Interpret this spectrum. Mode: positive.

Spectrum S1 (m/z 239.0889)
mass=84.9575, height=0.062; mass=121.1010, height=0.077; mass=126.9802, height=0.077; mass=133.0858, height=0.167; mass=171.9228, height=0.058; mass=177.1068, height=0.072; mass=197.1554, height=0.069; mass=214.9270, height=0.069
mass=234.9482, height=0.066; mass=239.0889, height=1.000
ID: Best ion formula, uncertain: C10H16NaO5+. RT 0.9 min.

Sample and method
Organism: Homo sapiens
Instrument: maXis
Preparation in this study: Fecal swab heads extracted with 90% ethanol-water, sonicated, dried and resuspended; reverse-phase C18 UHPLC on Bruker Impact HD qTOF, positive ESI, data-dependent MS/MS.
Sample: extract: 90% ethanol-water; material: feces (swab extract)
Dataset: AMG Veg 500 09222016
